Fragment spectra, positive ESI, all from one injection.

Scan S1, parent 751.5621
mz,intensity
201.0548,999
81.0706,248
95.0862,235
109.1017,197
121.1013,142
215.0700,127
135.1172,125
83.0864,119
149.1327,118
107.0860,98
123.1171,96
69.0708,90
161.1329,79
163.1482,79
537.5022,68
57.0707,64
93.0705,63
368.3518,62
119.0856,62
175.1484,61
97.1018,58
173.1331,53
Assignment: Small ions: 173.1331 C13H17+, 161.1329 C12H17+, 149.1327 C11H17+, 135.1172 C10H15+, 123.1171 C9H15+, 121.1013 C9H13+, 119.0856 C9H11+, 109.1017 C8H13+, 107.0860 C8H11+, 97.1018 C7H13+, 95.0862 C7H11+, 93.0705 C7H9+, 81.0706 C6H9+. It comes off at 1464 s.

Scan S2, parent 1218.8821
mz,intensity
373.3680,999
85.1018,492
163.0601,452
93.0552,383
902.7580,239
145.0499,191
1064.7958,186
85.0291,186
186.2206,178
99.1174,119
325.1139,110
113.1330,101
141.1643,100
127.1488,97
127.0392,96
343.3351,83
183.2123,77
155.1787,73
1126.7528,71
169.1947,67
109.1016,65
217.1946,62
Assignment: Small ions: 145.0499 C6H9O4+, 141.1643 C10H21+, 127.1488 C9H19+, 127.0392 C6H7O3+, 113.1330 C8H17+, 109.1016 C8H13+, 99.1174 C7H15+, 93.0552 C3H9O3+, 85.1018 C6H13+, 85.0291 C4H5O2+. It comes off at 1466 s.

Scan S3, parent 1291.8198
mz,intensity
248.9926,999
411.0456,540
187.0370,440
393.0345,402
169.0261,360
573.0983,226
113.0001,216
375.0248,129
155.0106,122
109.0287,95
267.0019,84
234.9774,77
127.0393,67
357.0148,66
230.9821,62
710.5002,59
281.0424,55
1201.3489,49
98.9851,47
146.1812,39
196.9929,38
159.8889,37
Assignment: Small ions: 127.0393 C6H7O3+, 109.0287 C6H5O2+. It comes off at 1468 s.

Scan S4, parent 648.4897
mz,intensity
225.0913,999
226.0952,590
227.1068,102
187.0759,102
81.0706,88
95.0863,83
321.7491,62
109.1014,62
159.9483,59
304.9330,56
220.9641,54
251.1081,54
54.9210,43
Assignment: Small ions: 109.1014 C8H13+, 95.0863 C7H11+, 81.0706 C6H9+. It comes off at 1471 s.

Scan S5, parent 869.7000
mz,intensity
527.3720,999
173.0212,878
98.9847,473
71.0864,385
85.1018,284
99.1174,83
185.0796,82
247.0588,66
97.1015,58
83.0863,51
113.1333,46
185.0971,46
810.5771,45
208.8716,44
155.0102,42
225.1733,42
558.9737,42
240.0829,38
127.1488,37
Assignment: Small ions: 99.1174 C7H15+, 97.1015 C7H13+, 85.1018 C6H13+, 83.0863 C6H11+. It comes off at 1473 s.

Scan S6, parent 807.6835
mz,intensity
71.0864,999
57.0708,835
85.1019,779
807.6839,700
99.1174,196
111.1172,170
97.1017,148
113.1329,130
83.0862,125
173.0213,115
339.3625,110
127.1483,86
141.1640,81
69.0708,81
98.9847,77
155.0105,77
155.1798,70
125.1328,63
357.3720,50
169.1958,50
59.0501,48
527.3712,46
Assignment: [M+H]+ of C46H95O8P; a weak lead is 3-[glycerolylphosphonyl]-[1,2-di-phytanyl]glycerol, CC(C)CCCC(C)CCCC(C)CCCC(C)CCOCC(COP(=O)(O)OCC(O)CO)OCCC(C)CCCC(C)CCCC(C)CCCC(C)C or something close to it. It comes off at 1473 s.
Fragment ions: 807.6839 precursor; 173.0213 C3H10O6P+; 169.1958 C12H25+; 155.1798 C11H23+; 155.0105 C3H8O5P+; 141.1640 C10H21+; 127.1483 C9H19+; 125.1328 C9H17+; 113.1329 C8H17+; 111.1172 C8H15+; 99.1174 C7H15+; 98.9847 H4O4P+; 97.1017 C7H13+; 85.1019 C6H13+; 83.0862 C6H11+; 71.0864 C5H11+; 69.0708 C5H9+; 59.0501 C3H7O+; 57.0708 C4H9+
Structure candidates for C46H95O8P [M+H]+, most likely first: 3-[glycerolylphosphonyl]-[1,2-di-phytanyl]glycerol, CC(C)CCCC(C)CCCC(C)CCCC(C)CCOCC(COP(=O)(O)OCC(O)CO)OCCC(C)CCCC(C)CCCC(C)CCCC(C)C (42%); other (58%)

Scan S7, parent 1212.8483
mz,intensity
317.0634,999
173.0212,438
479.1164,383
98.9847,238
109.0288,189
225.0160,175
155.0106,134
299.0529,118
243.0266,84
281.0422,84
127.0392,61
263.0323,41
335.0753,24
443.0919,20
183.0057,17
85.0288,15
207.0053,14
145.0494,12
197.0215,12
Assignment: Small ions: 127.0392 C6H7O3+, 109.0288 C6H5O2+. It comes off at 1474 s.

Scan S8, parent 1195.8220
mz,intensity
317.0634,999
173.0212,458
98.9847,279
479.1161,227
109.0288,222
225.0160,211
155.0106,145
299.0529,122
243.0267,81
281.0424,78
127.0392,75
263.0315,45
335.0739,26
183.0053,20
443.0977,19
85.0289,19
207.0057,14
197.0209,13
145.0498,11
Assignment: Small ions: 127.0392 C6H7O3+, 109.0288 C6H5O2+. It comes off at 1474 s.

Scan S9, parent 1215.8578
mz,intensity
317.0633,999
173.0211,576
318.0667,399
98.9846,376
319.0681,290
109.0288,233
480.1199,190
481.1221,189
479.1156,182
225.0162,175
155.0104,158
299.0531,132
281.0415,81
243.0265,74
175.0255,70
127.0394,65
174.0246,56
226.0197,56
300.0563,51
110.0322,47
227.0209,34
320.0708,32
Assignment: Small ions: 127.0394 C6H7O3+, 109.0288 C6H5O2+. It comes off at 1477 s.

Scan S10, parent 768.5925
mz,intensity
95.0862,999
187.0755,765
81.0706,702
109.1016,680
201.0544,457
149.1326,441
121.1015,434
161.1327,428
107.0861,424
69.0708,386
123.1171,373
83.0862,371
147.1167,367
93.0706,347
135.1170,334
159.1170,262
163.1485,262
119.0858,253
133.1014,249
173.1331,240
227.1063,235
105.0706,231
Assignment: Ion C51H78NO4+, likely [M+NH4]+ of C51H74O4; structure open. It comes off at 1477 s.
Fragment ions: 187.0755 C12H11O2+; 173.1331 C13H17+; 163.1485 C12H19+; 161.1327 C12H17+; 159.1170 C12H15+; 149.1326 C11H17+; 147.1167 C11H15+; 135.1170 C10H15+; 133.1014 C10H13+; 123.1171 C9H15+; 121.1015 C9H13+; 119.0858 C9H11+; 109.1016 C8H13+; 107.0861 C8H11+; 105.0706 C8H9+; 95.0862 C7H11+; 93.0706 C7H9+; 83.0862 C6H11+; 81.0706 C6H9+; 69.0708 C5H9+

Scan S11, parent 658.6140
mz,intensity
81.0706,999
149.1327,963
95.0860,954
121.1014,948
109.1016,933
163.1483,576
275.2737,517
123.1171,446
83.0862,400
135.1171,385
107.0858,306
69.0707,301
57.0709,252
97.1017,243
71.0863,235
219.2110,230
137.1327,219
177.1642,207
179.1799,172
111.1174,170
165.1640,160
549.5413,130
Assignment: Small ions: 137.1327 C10H17+, 135.1171 C10H15+, 123.1171 C9H15+, 121.1014 C9H13+, 111.1174 C8H15+, 109.1016 C8H13+, 107.0858 C8H11+, 97.1017 C7H13+, 95.0860 C7H11+, 83.0862 C6H11+, 81.0706 C6H9+, 71.0863 C5H11+, 69.0707 C5H9+. It comes off at 1478 s.

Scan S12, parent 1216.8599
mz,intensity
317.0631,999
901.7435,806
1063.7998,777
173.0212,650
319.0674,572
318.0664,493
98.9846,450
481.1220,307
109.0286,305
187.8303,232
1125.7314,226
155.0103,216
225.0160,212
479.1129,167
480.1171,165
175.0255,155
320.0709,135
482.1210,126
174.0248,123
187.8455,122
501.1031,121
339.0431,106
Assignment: Small ions: 109.0286 C6H5O2+. It comes off at 1478 s.

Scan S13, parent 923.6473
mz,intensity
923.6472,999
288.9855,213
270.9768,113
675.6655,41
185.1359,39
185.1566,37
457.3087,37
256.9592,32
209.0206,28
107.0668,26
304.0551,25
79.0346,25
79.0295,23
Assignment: [M+Na]+ of C47H98O11P2; a weak lead is PGP-Me, COP(=O)(O)OCC(O)COP(=O)(O)OCC(COCCC(C)CCCC(C)CCCC(C)CCCC(C)C)OCCC(C)CCCC(C)CCCC(C)CCCC(C)C or something close to it. It comes off at 1479 s.
Fragment ions: 923.6472 precursor; 675.6655 C43H88NaO3+; 288.9855 C4H12NaO9P2+; 256.9592 C3H8NaO8P2+
Structure candidates for C47H98O11P2 [M+Na]+, most likely first: PGP-Me, COP(=O)(O)OCC(O)COP(=O)(O)OCC(COCCC(C)CCCC(C)CCCC(C)CCCC(C)C)OCCC(C)CCCC(C)CCCC(C)CCCC(C)C (55%); other (45%)

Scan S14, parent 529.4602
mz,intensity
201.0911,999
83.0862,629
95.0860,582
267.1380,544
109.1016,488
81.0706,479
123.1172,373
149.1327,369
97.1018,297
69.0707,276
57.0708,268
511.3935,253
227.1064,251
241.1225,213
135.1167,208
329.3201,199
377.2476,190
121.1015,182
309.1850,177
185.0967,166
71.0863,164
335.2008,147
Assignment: Small ions: 149.1327 C11H17+, 123.1172 C9H15+, 121.1015 C9H13+, 109.1016 C8H13+, 97.1018 C7H13+, 95.0860 C7H11+, 83.0862 C6H11+, 81.0706 C6H9+, 71.0863 C5H11+, 69.0707 C5H9+. It comes off at 1480 s.

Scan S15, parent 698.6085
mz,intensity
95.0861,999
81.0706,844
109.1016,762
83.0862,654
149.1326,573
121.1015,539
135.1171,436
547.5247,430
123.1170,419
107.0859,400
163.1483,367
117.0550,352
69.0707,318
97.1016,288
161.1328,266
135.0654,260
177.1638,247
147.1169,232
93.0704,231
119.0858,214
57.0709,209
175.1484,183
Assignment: Ion C45H80NO4+, likely [M+NH4]+ of C45H76O4; structure open. It comes off at 1480 s.
Fragment ions: 547.5247 C40H67+; 177.1638 C13H21+; 175.1484 C13H19+; 163.1483 C12H19+; 161.1328 C12H17+; 149.1326 C11H17+; 147.1169 C11H15+; 135.1171 C10H15+; 135.0654 C5H11O4+; 123.1170 C9H15+; 121.1015 C9H13+; 119.0858 C9H11+; 117.0550 C5H9O3+; 109.1016 C8H13+; 107.0859 C8H11+; 97.1016 C7H13+; 95.0861 C7H11+; 93.0704 C7H9+; 83.0862 C6H11+; 81.0706 C6H9+; 69.0707 C5H9+; 57.0709 C4H9+

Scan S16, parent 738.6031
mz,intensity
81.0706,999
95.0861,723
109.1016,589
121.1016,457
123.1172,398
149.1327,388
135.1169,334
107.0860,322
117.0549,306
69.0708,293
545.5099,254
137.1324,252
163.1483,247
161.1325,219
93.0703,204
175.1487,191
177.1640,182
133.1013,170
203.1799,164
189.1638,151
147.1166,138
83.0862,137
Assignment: Ion C47H80NO5+, likely [M+NH4]+ of C47H76O5; structure open. It comes off at 1480 s.
Fragment ions: 545.5099 C40H65+; 203.1799 C15H23+; 189.1638 C14H21+; 177.1640 C13H21+; 175.1487 C13H19+; 163.1483 C12H19+; 161.1325 C12H17+; 149.1327 C11H17+; 147.1166 C11H15+; 137.1324 C10H17+; 135.1169 C10H15+; 133.1013 C10H13+; 123.1172 C9H15+; 121.1016 C9H13+; 117.0549 C5H9O3+; 109.1016 C8H13+; 107.0860 C8H11+; 95.0861 C7H11+; 93.0703 C7H9+; 83.0862 C6H11+; 81.0706 C6H9+; 69.0708 C5H9+

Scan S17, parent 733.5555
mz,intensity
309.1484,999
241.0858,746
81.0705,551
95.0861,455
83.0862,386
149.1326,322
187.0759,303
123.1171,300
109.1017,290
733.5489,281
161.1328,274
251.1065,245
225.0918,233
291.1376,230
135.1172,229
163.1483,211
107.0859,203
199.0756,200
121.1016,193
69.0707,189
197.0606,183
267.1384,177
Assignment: Small ions: 161.1328 C12H17+, 135.1172 C10H15+, 123.1171 C9H15+, 121.1016 C9H13+, 109.1017 C8H13+, 107.0859 C8H11+, 95.0861 C7H11+, 83.0862 C6H11+, 81.0705 C6H9+. It comes off at 1480 s.

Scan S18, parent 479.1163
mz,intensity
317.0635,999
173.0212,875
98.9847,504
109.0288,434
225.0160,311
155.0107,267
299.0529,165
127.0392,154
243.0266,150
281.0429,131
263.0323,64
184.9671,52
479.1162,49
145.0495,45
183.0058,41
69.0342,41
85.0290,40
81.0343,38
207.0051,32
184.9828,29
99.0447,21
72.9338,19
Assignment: Precursor loses C6H10O5 to 317.0635, C6H12O6 to 299.0529, C12H20O10 to 155.0107. Small ions: 127.0392 C6H7O3+, 109.0288 C6H5O2+. It comes off at 1480 s.

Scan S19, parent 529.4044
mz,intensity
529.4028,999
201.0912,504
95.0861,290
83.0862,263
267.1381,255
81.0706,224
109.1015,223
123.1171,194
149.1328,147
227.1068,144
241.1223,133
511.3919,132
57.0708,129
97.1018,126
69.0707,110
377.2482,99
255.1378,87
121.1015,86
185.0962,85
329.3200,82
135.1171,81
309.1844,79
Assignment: Small ions: 149.1328 C11H17+, 135.1171 C10H15+, 123.1171 C9H15+, 121.1015 C9H13+, 109.1015 C8H13+, 97.1018 C7H13+, 95.0861 C7H11+, 83.0862 C6H11+, 81.0706 C6H9+, 69.0707 C5H9+. It comes off at 1482 s.

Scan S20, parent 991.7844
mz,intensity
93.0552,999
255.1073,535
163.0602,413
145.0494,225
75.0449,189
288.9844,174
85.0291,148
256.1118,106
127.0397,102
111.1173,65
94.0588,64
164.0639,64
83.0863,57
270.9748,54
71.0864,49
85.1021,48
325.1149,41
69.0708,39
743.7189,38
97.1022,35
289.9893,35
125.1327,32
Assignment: Small ions: 127.0397 C6H7O3+, 111.1173 C8H15+, 93.0552 C3H9O3+, 85.0291 C4H5O2+, 83.0863 C6H11+, 75.0449 C3H7O2+. It comes off at 1482 s.

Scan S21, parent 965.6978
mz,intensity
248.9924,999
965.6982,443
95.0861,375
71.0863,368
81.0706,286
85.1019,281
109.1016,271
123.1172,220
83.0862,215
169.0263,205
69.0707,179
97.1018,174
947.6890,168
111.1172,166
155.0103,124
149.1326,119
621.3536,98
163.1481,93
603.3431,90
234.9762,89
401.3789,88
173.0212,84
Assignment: Precursor loses H2O to 947.6890. Small ions: 123.1172 C9H15+, 111.1172 C8H15+, 109.1016 C8H13+, 97.1018 C7H13+, 95.0861 C7H11+, 85.1019 C6H13+, 83.0862 C6H11+, 81.0706 C6H9+, 71.0863 C5H11+, 69.0707 C5H9+. It comes off at 1482 s.

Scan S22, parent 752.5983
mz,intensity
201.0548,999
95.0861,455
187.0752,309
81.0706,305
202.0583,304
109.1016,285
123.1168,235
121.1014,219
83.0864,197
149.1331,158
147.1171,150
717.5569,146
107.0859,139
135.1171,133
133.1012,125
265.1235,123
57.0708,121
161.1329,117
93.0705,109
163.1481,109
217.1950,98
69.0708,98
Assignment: Ion C51H78NO3+, likely [M+NH4]+ of C51H74O3; structure open. It comes off at 1483 s.
Fragment ions: 265.1235 C18H17O2+; 201.0548 C12H9O3+; 163.1481 C12H19+; 161.1329 C12H17+; 149.1331 C11H17+; 147.1171 C11H15+; 135.1171 C10H15+; 133.1012 C10H13+; 123.1168 C9H15+; 121.1014 C9H13+; 109.1016 C8H13+; 107.0859 C8H11+; 95.0861 C7H11+; 93.0705 C7H9+; 83.0864 C6H11+; 81.0706 C6H9+; 69.0708 C5H9+; 57.0708 C4H9+

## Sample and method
Organism: Halapricum desulfurican
MS platform: Q Exactive
Material: archaeal cells, intact polar lipids
Strain: HSR12-1
Dataset: Lipidome of archaea From Hypersaline Lakes1
Repository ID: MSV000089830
